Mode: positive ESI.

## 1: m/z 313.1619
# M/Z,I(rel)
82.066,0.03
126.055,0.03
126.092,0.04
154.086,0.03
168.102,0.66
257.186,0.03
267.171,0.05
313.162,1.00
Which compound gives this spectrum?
Ion formula probably C14H26NaO6+. This ion alone may not settle the call. Eluted at 4.4 min.

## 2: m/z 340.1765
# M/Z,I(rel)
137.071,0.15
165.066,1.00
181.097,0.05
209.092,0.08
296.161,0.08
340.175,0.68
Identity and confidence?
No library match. Ranked ion formulas (unconfirmed): C18H22N5O2+, score 0.12. Fragments with one fitting formula: 137.071 C7H9N2O+. Eluted at 4.4 min.

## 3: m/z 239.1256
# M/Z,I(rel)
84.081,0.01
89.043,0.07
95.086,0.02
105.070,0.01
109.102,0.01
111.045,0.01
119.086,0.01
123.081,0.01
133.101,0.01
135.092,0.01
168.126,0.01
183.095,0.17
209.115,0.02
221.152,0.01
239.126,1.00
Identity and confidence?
Ion formula probably C11H20NaO4+. A better scan would help confirm this. Eluted at 4.5 min.

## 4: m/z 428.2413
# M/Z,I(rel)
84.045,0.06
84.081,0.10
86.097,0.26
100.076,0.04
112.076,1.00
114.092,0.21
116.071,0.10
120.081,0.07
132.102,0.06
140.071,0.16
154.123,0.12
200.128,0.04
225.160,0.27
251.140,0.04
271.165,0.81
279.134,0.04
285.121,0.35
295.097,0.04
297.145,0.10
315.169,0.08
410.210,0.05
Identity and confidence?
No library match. Formula: undetermined. Fragments with one fitting formula: 132.102 C6H14NO2+, 120.081 C8H10N+, 116.071 C5H10NO2+, 114.092 C6H12NO+, 112.076 C6H10NO+, 86.097 C5H12N+, 84.081 C5H10N+, 84.045 C4H6NO+. Commonly read as 86.097 (leucine or isoleucine immonium), though other structures fit. Eluted at 4.5 min.

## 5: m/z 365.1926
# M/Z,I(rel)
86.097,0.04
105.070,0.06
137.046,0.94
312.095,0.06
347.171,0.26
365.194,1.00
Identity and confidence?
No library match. Ranked ion formulas (unconfirmed): C16H33N2O3S2+, score 0.10. Fragments with one fitting formula: 137.046 C5H5N4O+, 105.070 C8H9+. Eluted at 4.5 min.

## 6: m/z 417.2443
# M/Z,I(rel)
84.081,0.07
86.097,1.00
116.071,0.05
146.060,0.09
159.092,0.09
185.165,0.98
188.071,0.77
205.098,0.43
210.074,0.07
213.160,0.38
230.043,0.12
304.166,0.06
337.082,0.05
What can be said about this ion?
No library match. Formula: undetermined. Fragments with one fitting formula: 159.092 C10H11N2+, 86.097 C5H12N+, 84.081 C5H10N+. Commonly read as 86.097 (leucine or isoleucine immonium), though other structures fit. Eluted at 4.5 min.

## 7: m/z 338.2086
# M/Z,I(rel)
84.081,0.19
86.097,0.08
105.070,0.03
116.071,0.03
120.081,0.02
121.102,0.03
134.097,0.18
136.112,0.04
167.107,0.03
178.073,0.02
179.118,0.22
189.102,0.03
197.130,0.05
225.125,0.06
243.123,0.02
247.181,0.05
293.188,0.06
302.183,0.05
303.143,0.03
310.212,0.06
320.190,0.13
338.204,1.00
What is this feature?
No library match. Ranked ion formulas (unconfirmed): C17H28N3O4+, score 0.42. Precursor loses CH3NO to 293.188. Fragments with one fitting formula: 136.112 C9H14N+, 134.097 C9H12N+, 121.102 C9H13+, 120.081 C8H10N+, 116.071 C5H10NO2+, 105.070 C8H9+, 86.097 C5H12N+, 84.081 C5H10N+. Commonly read as 86.097 (leucine or isoleucine immonium), 84.081 (lysine or pipecolate immonium), though other structures fit. Eluted at 4.5 min.

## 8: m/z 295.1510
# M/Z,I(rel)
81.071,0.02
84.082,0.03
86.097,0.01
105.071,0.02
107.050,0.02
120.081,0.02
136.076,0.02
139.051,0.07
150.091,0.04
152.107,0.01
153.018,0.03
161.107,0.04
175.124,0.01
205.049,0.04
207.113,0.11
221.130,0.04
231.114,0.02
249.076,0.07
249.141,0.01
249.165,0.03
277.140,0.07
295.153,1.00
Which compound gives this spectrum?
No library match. Formula: undetermined. Precursor loses H2O to 277.140. Fragments with one fitting formula: 105.071 C8H9+, 86.097 C5H12N+, 84.082 C5H10N+, 81.071 C6H9+. Commonly read as 84.082 (lysine or pipecolate immonium), though other structures fit. Eluted at 4.5 min.

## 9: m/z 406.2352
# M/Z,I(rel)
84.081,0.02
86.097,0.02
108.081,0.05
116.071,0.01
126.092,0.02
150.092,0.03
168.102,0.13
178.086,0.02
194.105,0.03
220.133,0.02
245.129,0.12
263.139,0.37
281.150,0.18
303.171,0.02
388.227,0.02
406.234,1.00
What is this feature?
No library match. Ranked ion formulas (unconfirmed): C21H32N3O5+, score 0.12. Fragments with one fitting formula: 108.081 C7H10N+, 86.097 C5H12N+. Eluted at 4.5 min.

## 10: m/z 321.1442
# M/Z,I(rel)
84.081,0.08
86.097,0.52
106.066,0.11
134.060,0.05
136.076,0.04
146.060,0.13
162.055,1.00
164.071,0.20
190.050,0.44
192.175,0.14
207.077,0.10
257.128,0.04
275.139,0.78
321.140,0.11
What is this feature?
Ion C16H21N2O5+, likely [M+H]+ of C16H20N2O5; structure open. Likely class: Carboxylic acids and derivatives. A better scan would help confirm this. Eluted at 4.5 min.
Peak assignments: m/z 275.139 C15H19N2O3+ (loss of CH2O2); m/z 257.128 C15H17N2O2+ (loss of CH2O2 + H2O); m/z 207.077 C10H11N2O3+ (loss of C6H10O2); m/z 190.050 C10H8NO3+ (loss of C6H13NO2); m/z 164.071 C9H10NO2+ (loss of C7H11NO3); m/z 162.055 C9H8NO2+ (loss of C7H13NO3); m/z 146.060 C9H8NO+ (loss of C7H13NO4); m/z 136.076 C8H10NO+ (loss of C8H11NO4); m/z 134.060 C8H8NO+ (loss of C8H13NO4); m/z 106.066 C7H8N+; m/z 86.097 C5H12N+; m/z 84.081 C5H10N+

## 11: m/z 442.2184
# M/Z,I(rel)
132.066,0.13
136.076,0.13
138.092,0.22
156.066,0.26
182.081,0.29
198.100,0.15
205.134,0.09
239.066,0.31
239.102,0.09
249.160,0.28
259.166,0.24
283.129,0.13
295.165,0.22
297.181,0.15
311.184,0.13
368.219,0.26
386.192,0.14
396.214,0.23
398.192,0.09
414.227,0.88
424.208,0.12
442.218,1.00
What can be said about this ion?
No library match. Formula: undetermined. Precursor loses H2O to 424.208, CH2O2 to 396.214, C2H2O3 to 368.219. Fragments with one fitting formula: 138.092 C8H12NO+, 136.076 C8H10NO+, 132.066 C5H10NO3+. Commonly read as 136.076 (tyrosine immonium), though other structures fit. Eluted at 4.5 min.

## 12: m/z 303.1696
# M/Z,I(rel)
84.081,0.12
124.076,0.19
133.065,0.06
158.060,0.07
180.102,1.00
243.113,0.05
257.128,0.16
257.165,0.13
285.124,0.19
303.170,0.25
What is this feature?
Ion C17H23N2O3+, likely [M+H]+ of C17H22N2O3; structure open. Eluted at 4.5 min.
Peak assignments: m/z 303.170 C17H23N2O3+ (precursor); m/z 257.165 C16H21N2O+ (loss of CH2O2); m/z 257.128 C15H17N2O2+ (loss of C2H6O); m/z 243.113 C14H15N2O2+ (loss of C3H8O); m/z 180.102 C10H14NO2+ (loss of C7H9NO); m/z 158.060 C10H8NO+ (loss of C7H15NO2); m/z 133.065 C9H9O+ (loss of C8H14N2O2); m/z 124.076 C7H10NO+ (loss of C10H13NO2); m/z 84.081 C5H10N+

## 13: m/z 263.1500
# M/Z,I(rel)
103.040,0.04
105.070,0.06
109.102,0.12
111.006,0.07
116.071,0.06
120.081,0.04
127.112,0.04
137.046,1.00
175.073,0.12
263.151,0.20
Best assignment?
Ion formula probably C12H23O6+. A better scan would help confirm this. Much of the strong signal is not assigned to this ion. Eluted at 4.5 min.

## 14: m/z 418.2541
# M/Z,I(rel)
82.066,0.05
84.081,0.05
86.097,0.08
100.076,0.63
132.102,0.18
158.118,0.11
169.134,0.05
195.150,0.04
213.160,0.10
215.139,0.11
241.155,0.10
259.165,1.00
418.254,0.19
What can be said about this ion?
Ion formula probably C19H36N3O7+. Eluted at 4.6 min.
Peak assignments: m/z 418.254 C19H36N3O7+ (precursor); m/z 259.165 C12H23N2O4+ (loss of C7H13NO3); m/z 241.155 C12H21N2O3+ (loss of C7H15NO4); m/z 215.139 C10H19N2O3+; m/z 213.160 C11H21N2O2+; m/z 195.150 C11H19N2O+; m/z 169.134 C9H17N2O+; m/z 158.118 C8H16NO2+; m/z 132.102 C6H14NO2+; m/z 100.076 C5H10NO+; m/z 86.097 C5H12N+; m/z 84.081 C5H10N+; m/z 82.066 C5H8N+

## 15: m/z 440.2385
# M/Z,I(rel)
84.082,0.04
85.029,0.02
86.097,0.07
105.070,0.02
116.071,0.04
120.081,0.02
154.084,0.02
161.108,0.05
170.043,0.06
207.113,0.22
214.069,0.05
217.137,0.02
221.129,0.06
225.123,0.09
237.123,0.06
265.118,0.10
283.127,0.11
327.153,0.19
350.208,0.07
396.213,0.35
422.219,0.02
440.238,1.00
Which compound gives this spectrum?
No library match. Formula: undetermined. Fragments with one fitting formula: 161.108 C10H13N2+, 120.081 C8H10N+, 116.071 C5H10NO2+, 86.097 C5H12N+, 85.029 C4H5O2+, 84.082 C5H10N+. Commonly read as 86.097 (leucine or isoleucine immonium), though other structures fit. Eluted at 4.6 min.

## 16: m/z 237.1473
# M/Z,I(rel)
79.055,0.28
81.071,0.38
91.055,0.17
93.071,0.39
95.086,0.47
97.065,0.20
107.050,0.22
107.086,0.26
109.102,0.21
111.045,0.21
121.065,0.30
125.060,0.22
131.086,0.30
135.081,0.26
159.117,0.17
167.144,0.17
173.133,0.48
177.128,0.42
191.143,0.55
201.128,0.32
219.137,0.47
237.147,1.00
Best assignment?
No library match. Formula: undetermined. Precursor loses H2O to 219.137, 2 H2O to 201.128, CH2O2 to 191.143. Fragments with one fitting formula: 173.133 C13H17+, 167.144 C11H19O+, 159.117 C12H15+, 135.081 C9H11O+, 131.086 C10H11+, 125.060 C7H9O2+, 121.065 C8H9O+, 111.045 C6H7O2+, 109.102 C8H13+, 107.086 C8H11+, 107.050 C7H7O+, 97.065 C6H9O+, 95.086 C7H11+, 93.071 C7H9+, 81.071 C6H9+, 79.055 C6H7+. Eluted at 4.6 min.

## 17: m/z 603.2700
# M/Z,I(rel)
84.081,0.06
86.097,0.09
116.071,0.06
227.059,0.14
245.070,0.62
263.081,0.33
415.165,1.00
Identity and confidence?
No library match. Ranked ion formulas (unconfirmed): C34H39N2O8+, score 0.09. Fragments with one fitting formula: 116.071 C5H10NO2+, 86.097 C5H12N+, 84.081 C5H10N+. Eluted at 4.6 min.

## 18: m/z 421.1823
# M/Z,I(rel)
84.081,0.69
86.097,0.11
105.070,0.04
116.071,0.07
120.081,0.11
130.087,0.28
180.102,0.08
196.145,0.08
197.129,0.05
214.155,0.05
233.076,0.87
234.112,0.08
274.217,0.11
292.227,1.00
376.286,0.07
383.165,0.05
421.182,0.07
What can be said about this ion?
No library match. Formula: undetermined. Fragments with one fitting formula: 130.087 C6H12NO2+, 120.081 C8H10N+, 116.071 C5H10NO2+, 86.097 C5H12N+, 84.081 C5H10N+. Commonly read as 84.081 (lysine or pipecolate immonium), though other structures fit. Eluted at 4.6 min.

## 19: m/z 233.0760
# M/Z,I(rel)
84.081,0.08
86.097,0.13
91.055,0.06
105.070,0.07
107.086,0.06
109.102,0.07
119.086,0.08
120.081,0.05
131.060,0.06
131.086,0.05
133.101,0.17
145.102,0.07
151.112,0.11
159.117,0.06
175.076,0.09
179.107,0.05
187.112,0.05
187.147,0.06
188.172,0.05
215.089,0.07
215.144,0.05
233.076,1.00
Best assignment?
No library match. Formula: undetermined. Fragments with one fitting formula: 145.102 C11H13+, 133.101 C10H13+, 131.086 C10H11+, 131.060 C8H7N2+, 120.081 C8H10N+, 119.086 C9H11+, 107.086 C8H11+, 105.070 C8H9+, 91.055 C7H7+. Commonly read as 120.081 (phenylalanine immonium), 91.055 (benzyl or tropylium), though other structures fit. Eluted at 4.6 min.

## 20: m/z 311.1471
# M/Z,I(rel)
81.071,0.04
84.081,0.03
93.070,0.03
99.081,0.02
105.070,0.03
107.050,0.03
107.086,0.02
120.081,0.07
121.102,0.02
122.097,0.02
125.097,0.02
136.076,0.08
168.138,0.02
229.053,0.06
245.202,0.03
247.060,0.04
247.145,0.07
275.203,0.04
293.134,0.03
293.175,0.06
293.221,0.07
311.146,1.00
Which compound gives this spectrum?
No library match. Formula: undetermined. Fragments with one fitting formula: 136.076 C8H10NO+, 125.097 C8H13O+, 122.097 C8H12N+, 121.102 C9H13+, 120.081 C8H10N+, 107.086 C8H11+, 107.050 C7H7O+, 105.070 C8H9+, 99.081 C6H11O+, 93.070 C7H9+, 84.081 C5H10N+, 81.071 C6H9+. Commonly read as 136.076 (tyrosine immonium), 120.081 (phenylalanine immonium), 84.081 (lysine or pipecolate immonium), though other structures fit. Eluted at 4.6 min.

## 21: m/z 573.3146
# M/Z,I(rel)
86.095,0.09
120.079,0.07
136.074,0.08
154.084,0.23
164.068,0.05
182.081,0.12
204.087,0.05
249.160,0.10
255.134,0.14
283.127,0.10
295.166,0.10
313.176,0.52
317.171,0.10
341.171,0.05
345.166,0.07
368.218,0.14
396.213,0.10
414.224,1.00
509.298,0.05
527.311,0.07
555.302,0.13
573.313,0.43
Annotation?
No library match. Ranked ion formulas (unconfirmed): C26H45N4O10+, score 0.14. Eluted at 4.6 min.

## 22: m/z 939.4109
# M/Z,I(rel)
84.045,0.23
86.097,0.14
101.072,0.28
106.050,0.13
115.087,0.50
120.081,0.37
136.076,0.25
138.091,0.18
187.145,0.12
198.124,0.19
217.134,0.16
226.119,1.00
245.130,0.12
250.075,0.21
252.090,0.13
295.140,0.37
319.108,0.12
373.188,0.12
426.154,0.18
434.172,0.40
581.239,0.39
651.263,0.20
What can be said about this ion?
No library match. Formula: undetermined. Fragments with one fitting formula: 136.076 C8H10NO+, 120.081 C8H10N+, 115.087 C5H11N2O+, 106.050 C3H8NO3+, 101.072 C4H9N2O+, 86.097 C5H12N+, 84.045 C4H6NO+. Commonly read as 136.076 (tyrosine immonium), 120.081 (phenylalanine immonium), 84.045 (glutamate or glutamine fragment), though other structures fit. Eluted at 4.6 min.

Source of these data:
Source: Mus musculus
Acquired on: Q Exactive
Study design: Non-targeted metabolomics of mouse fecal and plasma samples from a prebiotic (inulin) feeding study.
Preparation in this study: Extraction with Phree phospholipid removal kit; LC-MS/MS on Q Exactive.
Run details: treatment: inulin prebiotic; material: feces; extract: Phree phospholipid removal kit
Dataset: Plasma and Fecal Samples
Accession: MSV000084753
